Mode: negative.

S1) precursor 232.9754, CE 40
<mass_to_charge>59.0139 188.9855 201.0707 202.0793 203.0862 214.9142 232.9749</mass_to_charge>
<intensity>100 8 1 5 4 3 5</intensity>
Small ions: 59.0139 C2H3O2-. Ranked ion formulas (unconfirmed): C7H5O7S- 0.13. RT 3 s.

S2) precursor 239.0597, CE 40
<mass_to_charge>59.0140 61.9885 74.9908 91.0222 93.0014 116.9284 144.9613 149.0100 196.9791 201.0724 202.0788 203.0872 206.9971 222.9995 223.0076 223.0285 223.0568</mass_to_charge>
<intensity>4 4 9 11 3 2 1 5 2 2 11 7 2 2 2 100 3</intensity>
Ranked ion formulas (unconfirmed): C8H15O6S- 0.58. Top candidate: [M-H]- of C8H16O6S. If C8H15O6S-: assigned ions: 223.0285 C7H11O6S-, 149.0100 C4H5O6-, 91.0222 C3H7OS-, 74.9908 C2H3OS-, 59.0140 C2H3O2-. RT 3 s.

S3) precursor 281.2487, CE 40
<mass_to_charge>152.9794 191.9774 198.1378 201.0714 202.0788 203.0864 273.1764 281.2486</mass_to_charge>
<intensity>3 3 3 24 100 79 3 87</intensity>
Ion formula C18H33O2-; adduct and structure open. Some main peaks are unassigned, so the spectrum may be mixed. RT 3 s.

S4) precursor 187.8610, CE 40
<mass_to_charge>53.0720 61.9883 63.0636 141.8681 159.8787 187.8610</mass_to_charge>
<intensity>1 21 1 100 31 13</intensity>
Reads as inorganic or metal-containing ion. RT 3 s.

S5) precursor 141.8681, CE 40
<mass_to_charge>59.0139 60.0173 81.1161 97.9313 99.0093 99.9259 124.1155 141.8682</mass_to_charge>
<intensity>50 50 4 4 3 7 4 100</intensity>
No annotation. RT 4 s.

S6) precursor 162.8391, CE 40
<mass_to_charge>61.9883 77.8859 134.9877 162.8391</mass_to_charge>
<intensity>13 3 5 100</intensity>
Reads as inorganic or metal-containing ion. A better scan would help confirm this. RT 4 s.

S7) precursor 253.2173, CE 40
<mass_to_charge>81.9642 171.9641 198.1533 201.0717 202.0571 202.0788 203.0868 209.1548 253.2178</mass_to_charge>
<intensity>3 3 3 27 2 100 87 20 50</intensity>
C16H29O2-; most likely C16H30O2 as [M-H]-. No structure assigned. Some main peaks are unassigned, so the spectrum may be mixed. RT 5 s.

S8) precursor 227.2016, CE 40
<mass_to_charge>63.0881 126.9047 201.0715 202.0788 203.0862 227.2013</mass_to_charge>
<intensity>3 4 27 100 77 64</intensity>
Ion formula C14H27O2-; adduct and structure open. Some main peaks are unassigned, so the spectrum may be mixed. The spectrum may be mixed. RT 6 s.

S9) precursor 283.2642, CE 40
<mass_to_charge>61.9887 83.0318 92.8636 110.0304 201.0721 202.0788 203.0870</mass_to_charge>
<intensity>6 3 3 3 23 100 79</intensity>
Ion formula C18H35O2-; adduct and structure open. Some main peaks are unassigned, so the spectrum may be mixed. RT 6 s.

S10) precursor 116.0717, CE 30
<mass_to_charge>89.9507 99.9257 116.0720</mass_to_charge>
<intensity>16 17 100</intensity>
Ion formula C5H10NO2-; adduct and structure open. A better scan would help confirm this. RT 8 s.

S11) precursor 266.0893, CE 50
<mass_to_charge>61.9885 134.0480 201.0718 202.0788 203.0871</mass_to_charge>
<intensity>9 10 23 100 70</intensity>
Ion formula probably C10H12N5O4-. Some main peaks are unassigned, so the spectrum may be mixed. RT 9 s.

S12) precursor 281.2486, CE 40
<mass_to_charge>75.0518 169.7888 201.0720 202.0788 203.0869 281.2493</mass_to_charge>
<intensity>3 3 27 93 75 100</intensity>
Ion formula C18H33O2-; adduct and structure open. Some main peaks are unassigned, so the spectrum may be mixed. RT 10 s.

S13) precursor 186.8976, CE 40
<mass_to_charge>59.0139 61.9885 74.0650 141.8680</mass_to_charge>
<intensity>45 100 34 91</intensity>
Reads as inorganic or metal-containing ion. A better scan would help confirm this. RT 10 s.

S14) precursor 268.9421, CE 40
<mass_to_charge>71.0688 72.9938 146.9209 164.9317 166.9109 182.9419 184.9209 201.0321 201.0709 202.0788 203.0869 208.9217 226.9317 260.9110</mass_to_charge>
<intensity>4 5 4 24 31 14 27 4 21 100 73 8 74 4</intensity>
Mass differences fit C2H2O to 226.9317, C3H2O3 to 182.9419. RT 11 s.

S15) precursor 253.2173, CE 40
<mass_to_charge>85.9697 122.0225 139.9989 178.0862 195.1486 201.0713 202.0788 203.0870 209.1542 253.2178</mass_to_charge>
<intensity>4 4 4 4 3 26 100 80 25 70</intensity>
C16H29O2-; most likely C16H30O2 as [M-H]-. No structure assigned. Some main peaks are unassigned, so the spectrum may be mixed. RT 11 s.

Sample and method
Instrument: Thermo Orbitrap Exploris 120
Sample metadata: run type: pooled QC; chromatography: HILIC; Atlantis Premier BEH Z-HILIC Column (2.1 × 100 mm, 1.7 μm); material: Tumor cells
Study: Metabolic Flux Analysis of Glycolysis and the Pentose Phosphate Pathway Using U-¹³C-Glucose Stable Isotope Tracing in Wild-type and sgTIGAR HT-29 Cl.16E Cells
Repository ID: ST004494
